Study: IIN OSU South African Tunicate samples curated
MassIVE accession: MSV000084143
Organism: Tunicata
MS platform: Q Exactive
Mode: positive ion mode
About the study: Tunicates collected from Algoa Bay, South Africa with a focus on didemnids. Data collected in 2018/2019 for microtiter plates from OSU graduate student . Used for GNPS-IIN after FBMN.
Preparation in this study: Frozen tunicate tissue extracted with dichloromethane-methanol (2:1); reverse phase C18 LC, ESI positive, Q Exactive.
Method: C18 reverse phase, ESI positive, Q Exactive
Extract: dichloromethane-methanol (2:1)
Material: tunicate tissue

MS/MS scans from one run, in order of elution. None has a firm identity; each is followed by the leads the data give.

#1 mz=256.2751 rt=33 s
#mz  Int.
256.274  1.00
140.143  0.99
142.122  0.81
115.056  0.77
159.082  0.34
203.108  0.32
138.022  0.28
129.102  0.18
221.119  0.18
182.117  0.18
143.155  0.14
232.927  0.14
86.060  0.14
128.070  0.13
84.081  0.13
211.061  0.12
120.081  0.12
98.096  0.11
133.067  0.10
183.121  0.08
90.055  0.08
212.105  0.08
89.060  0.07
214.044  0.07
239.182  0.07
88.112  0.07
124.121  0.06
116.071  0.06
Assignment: Best ion formula, uncertain: C15H34N3+. A better scan would help confirm this.

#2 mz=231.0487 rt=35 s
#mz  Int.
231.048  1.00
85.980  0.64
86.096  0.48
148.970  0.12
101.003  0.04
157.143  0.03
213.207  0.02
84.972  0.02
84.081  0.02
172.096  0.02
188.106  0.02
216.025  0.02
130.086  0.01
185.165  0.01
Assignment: Likely inorganic or metal-containing ion. A better scan would help confirm this.

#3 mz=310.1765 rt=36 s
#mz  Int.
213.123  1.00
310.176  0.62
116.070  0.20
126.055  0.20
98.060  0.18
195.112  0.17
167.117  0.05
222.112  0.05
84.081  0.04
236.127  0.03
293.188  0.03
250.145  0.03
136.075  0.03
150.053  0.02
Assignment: [M+H]+ of C15H23N3O4; probably Pro-Pro-Pro, O=C(O)C1CCCN1C(=O)C1CCCN1C(=O)C1CCCN1 or a near isomer. Class: Polypeptides.
Peak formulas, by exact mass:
  98.060 C5H8NO+
  116.070 C5H10NO2+
  126.055 C6H8NO2+
  167.117 C9H15N2O+
  195.112 C10H15N2O2+
  213.123 C10H17N2O3+ loss of C5H7NO
  222.112 C12H16NO3+ loss of C3H8N2O
  310.176 precursor
Chance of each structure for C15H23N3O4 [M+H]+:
  0.75 Pro-Pro-Pro, O=C(O)C1CCCN1C(=O)C1CCCN1C(=O)C1CCCN1
  0.25 none of these

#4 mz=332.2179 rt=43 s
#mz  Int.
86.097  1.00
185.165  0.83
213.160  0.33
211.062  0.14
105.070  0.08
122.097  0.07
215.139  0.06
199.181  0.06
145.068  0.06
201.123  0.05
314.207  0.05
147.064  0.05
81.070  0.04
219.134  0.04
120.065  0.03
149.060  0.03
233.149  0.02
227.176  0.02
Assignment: Tentatively Leu-Val-Thr, CC(C)CC(N)C(=O)NC(C(=O)NC(C(=O)O)C(C)O)C(C)C or a related isomer (C15H29N3O5, [M+H]+). Class: Polypeptides.
Peak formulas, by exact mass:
  81.070 C6H9+
  86.097 C5H12N+
  105.070 C8H9+
  122.097 C8H12N+
  185.165 C10H21N2O+
  199.181 C11H23N2O+
  201.123 C9H17N2O3+
  213.160 C11H21N2O2+
  215.139 C10H19N2O3+
  219.134 C9H19N2O4+
  314.207 C15H28N3O4+ loss of H2O
Chance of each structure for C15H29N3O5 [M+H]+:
  0.09 Leu-Val-Thr, CC(C)CC(N)C(=O)NC(C(=O)NC(C(=O)O)C(C)O)C(C)C
  0.05 Val-Leu-Thr, CC(C)CC(NC(=O)C(N)C(C)C)C(=O)NC(C(=O)O)C(C)O
  0.04 Ile-Val-Thr, CCC(C)C(N)C(=O)NC(C(=O)NC(C(=O)O)C(C)O)C(C)C
  0.82 none of these

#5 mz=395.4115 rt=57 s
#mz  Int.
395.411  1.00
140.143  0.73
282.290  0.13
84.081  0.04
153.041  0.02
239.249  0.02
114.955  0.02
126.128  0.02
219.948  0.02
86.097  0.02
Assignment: [M+H]+ of C24H50N4, probably HALS: 61260-55-7, CC1(C)CC(NCCCCCCNC2CC(C)(C)NC(C)(C)C2)CC(C)(C)N1.
Peak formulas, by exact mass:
  84.081 C5H10N+ tetrahydropyridinium (piperidine type)
  140.143 C9H18N+ from *C1CC(C)(C)NC(C)(C)C1
  282.290 C17H36N3+
  395.411 precursor
Chance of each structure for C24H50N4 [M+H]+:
  0.74 HALS: 61260-55-7, CC1(C)CC(NCCCCCCNC2CC(C)(C)NC(C)(C)C2)CC(C)(C)N1
  0.05 CC1NC(C)(C)CC(NCCCCCCNC2CC(C)(C)NC(C)C2C)C1C
  0.21 none of these

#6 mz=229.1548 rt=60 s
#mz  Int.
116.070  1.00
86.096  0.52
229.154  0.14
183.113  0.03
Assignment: Tentatively H-Ile-Pro-OH, CCC(C)C(N)C(=O)N1CCCC1C(=O)O or a related isomer (C11H20N2O3, [M+H]+). Class: Carboxylic acids and derivatives.
Peak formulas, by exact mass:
  86.096 C5H12N+
  116.070 C5H10NO2+
  229.154 precursor
Chance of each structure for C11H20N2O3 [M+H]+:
  0.18 H-Ile-Pro-OH, CCC(C)C(N)C(=O)N1CCCC1C(=O)O
  0.14 Leucylproline, CC(C)CC(N)C(=O)N1CCCC1C(=O)O
  0.68 none of these

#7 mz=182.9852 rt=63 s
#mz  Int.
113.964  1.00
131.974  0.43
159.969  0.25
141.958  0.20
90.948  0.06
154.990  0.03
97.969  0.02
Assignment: Likely inorganic or metal-containing ion.

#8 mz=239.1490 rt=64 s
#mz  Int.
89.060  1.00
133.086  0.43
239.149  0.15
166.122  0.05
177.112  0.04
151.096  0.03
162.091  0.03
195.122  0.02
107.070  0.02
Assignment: [M+H]+ of C10H22O6, probably pentaethylene glycol, OCCOCCOCCOCCOCCO. Class: Organooxygen compounds.
Peak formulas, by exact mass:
  89.060 C4H9O2+ from *CCOCCO
  133.086 C6H13O3+ from *CCOCCOCCO
  177.112 C8H17O4+ from *CCOCCOCCOCCO
  239.149 precursor
Chance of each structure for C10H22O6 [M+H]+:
  0.90 pentaethylene glycol, OCCOCCOCCOCCOCCO
  0.10 none of these

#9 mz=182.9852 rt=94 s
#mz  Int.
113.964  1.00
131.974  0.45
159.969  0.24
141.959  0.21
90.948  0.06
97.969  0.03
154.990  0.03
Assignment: Likely inorganic or metal-containing ion.

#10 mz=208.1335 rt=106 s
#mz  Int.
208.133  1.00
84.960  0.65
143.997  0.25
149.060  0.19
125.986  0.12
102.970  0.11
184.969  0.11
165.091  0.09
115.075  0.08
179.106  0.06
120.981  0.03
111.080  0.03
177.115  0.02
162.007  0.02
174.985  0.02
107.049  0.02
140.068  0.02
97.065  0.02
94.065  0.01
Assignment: Best ion formula, uncertain: C12H18NO2+. Some main peaks are unassigned, so the spectrum may be mixed.

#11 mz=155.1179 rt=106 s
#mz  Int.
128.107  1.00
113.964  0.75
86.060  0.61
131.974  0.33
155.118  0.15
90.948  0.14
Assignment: Ion C8H15N2O+, likely [M+H]+ of C8H14N2O; structure open.
Peak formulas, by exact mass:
  86.060 C4H8NO+ loss of C4H7N
  128.107 C7H14NO+ loss of HCN
  155.118 precursor
Chance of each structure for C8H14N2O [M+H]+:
  0.14 4-propan-2-ylmorpholine-3-carbonitrile, CC(C)N1CCOCC1C#N
  0.03 2-methyl-2-morpholin-4-ylpropanenitrile, CC(C)(C#N)N1CCOCC1
  0.83 none of these

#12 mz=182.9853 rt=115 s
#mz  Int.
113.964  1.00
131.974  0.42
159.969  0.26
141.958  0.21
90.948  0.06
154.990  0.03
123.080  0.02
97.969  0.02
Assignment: Likely inorganic or metal-containing ion.

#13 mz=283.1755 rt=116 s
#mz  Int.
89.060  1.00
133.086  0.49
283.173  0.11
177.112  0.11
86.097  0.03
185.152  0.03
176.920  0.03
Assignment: [M+H]+ of C12H26O7, probably Hexaethylene glycol, OCCOCCOCCOCCOCCOCCO. Class: Organooxygen compounds.
Peak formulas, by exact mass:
  89.060 C4H9O2+ from *CCOCCO
  133.086 C6H13O3+ from *CCOCCOCCO
  177.112 C8H17O4+ from *CCOCCOCCOCCO
  283.173 precursor
Chance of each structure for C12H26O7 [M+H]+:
  0.83 Hexaethylene glycol, OCCOCCOCCOCCOCCOCCO
  0.17 none of these

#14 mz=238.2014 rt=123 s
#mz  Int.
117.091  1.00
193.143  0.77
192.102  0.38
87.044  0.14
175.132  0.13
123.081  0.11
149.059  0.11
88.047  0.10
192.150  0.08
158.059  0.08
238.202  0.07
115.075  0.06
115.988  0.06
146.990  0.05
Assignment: Best ion formula, uncertain: C11H28NO4+. Class: Organooxygen compounds.
Peak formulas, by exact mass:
  87.044 C4H7O2+
  115.075 C6H11O2+
  117.091 C6H13O2+
  123.081 C8H11O+
  175.132 C9H19O3+ loss of C2H9NO
  193.143 C9H21O4+ loss of C2H7N
  238.202 precursor
Chance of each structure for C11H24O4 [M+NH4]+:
  0.12 1-[1-(1-ethoxypropan-2-yloxy)propan-2-yloxy]propan-2-ol, CCOCC(C)OCC(C)OCC(C)O
  0.05 3-[3-(3-ethoxypropoxy)propoxy]propan-1-ol, CCOCCCOCCCOCCCO
  0.83 none of these

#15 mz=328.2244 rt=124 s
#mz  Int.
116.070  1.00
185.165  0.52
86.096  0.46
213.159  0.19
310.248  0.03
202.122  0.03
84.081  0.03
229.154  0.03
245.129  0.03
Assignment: Tentatively Ile-Val-Pro, CCC(C)C(N)C(=O)NC(C(=O)N1CCCC1C(=O)O)C(C)C or a related isomer (C16H29N3O4, [M+H]+). Class: Carboxylic acids and derivatives.
Peak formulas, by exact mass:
  86.096 C5H12N+
  116.070 C5H10NO2+
  185.165 C10H21N2O+
  213.159 C11H21N2O2+
Chance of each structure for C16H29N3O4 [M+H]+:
  0.29 Val-Leu-Pro, CC(C)CC(NC(=O)C(N)C(C)C)C(=O)N1CCCC1C(=O)O
  0.14 Val-Ile-Pro, CCC(C)C(NC(=O)C(N)C(C)C)C(=O)N1CCCC1C(=O)O
  0.06 Ile-Val-Pro, CCC(C)C(N)C(=O)NC(C(=O)N1CCCC1C(=O)O)C(C)C
  0.05 Leu-Val-Pro, CC(C)CC(N)C(=O)NC(C(=O)N1CCCC1C(=O)O)C(C)C
  0.46 none of these
